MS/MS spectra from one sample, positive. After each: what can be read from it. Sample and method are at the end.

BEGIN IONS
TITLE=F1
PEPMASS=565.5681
281.2963 9 C18H37N2+
282.2798 54 C18H36NO+
283.2832 11
299.3048 15
300.3104 3
309.3276 10 C20H41N2+
310.3118 46 C20H40NO+
311.3156 11
327.3369 15 C20H43N2O+
565.5677 100 C36H73N2O2+ (precursor)
END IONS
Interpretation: Likely N-[2-(hexadecanoylamino)ethyl]octadecanamide, CCCCCCCCCCCCCCCCCC(=O)NCCNC(=O)CCCCCCCCCCCCCCC or a close isomer (C36H72N2O2, [M+H]+). Class: Fatty Acyls. Elutes at 786 s.
Structure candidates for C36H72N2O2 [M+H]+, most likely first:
0.73 N-[2-(hexadecanoylamino)ethyl]octadecanamide, CCCCCCCCCCCCCCCCCC(=O)NCCNC(=O)CCCCCCCCCCCCCCC
0.27 something else

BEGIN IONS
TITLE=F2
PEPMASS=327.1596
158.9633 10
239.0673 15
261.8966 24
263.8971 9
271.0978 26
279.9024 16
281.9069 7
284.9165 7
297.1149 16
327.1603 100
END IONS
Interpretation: Best ion formula, uncertain: C20H23O4+. Elutes at 779 s.

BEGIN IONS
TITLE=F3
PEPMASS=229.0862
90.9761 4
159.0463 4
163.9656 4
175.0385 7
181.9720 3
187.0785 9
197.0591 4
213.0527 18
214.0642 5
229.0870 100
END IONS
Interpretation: Best ion formula, uncertain: C14H13O3+. Elutes at 796 s.

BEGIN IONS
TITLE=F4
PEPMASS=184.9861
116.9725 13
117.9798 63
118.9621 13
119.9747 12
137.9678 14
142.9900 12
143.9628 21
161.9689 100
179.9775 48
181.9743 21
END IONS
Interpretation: Likely inorganic or metal-containing ion. Elutes at 809 s.

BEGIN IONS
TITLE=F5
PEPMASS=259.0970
90.9767 3
189.0559 3 C11H9O3+ (loss of C4H6O)
201.0601 3
205.0505 3 C11H9O4+ (loss of C4H6)
217.0483 4
227.0715 12 C14H11O3+ (loss of CH4O)
229.0502 19 C13H9O4+ (loss of C2H6)
230.0512 4
243.0610 3
259.0974 100 C15H15O4+ (precursor)
END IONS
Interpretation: The ion is C15H15O4+. This scan alone may not settle the call. Elutes at 773 s.

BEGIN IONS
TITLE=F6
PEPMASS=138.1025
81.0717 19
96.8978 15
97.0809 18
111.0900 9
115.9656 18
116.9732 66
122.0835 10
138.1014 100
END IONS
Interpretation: The ion is C7H12N3+. This scan alone may not settle the call. Elutes at 802 s.

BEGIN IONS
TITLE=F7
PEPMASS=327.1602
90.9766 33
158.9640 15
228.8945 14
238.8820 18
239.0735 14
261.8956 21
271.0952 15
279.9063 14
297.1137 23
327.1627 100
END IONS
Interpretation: No confident formula. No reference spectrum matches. Elutes at 813 s.

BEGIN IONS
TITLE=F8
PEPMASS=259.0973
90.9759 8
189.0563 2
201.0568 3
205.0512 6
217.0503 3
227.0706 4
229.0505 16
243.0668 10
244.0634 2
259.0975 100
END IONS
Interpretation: The ion is C15H15O4+. Elutes at 808 s.

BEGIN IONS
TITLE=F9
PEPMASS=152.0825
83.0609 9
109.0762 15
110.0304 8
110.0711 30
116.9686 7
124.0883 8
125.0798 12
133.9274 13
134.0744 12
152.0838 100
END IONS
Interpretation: Losses from the precursor: CO to 124.0883, C2H2O to 110.0711, HNCO to 109.0762. Low-mass fragments fit 110.0711 C5H8N3+, 109.0762 C6H9N2+, 83.0609 C4H7N2+. Possible markers: 110.0711 (histidine immonium). No confident formula. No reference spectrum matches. Elutes at 800 s.

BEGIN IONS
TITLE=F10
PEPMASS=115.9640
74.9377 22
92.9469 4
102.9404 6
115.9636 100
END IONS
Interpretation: Likely inorganic or metal-containing ion. This scan alone may not settle the call. Elutes at 777 s.

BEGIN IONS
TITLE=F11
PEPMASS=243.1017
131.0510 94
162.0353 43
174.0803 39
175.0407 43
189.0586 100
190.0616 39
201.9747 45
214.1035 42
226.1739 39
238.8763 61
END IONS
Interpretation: Best ion formula, uncertain: C15H15O3+. This scan alone may not settle the call. Much of the strong signal is not assigned to this ion. Elutes at 792 s.

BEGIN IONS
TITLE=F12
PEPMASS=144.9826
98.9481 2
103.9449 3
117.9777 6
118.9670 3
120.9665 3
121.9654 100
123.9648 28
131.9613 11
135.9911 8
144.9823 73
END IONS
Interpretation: Likely inorganic or metal-containing ion. Elutes at 803 s.

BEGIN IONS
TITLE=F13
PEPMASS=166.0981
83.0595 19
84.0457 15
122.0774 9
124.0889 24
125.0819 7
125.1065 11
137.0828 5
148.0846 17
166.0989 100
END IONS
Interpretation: The ion is C8H12N3O+. This scan alone may not settle the call. Elutes at 791 s.

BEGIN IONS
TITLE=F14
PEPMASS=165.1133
106.0651 7 C7H8N+ (loss of CH5N3)
122.0680 8
124.0862 46 C6H10N3+ (loss of C2H3N)
125.0818 19 C5H9N4+ (loss of C3H4)
137.9600 6
140.9912 8
148.0861 13
149.0785 8
150.8260 9
165.1132 100 C8H13N4+ (precursor)
END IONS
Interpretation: Best ion formula, uncertain: C8H13N4+. This scan alone may not settle the call. Elutes at 822 s.

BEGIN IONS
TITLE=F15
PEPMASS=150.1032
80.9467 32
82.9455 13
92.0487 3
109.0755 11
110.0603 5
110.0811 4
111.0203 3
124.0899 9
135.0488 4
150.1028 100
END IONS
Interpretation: The ion is C8H12N3+. This scan alone may not settle the call. Elutes at 823 s.

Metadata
Source: Citrus sinensis
Acquired on: maXis 4G
Preparation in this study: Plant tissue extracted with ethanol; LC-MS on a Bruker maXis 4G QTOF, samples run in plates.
Sample metadata: genotype: rootstock: Sour Orange; material: Roots; health: Sick; strain: Parson Brown; hlb disease rating: 4
Study: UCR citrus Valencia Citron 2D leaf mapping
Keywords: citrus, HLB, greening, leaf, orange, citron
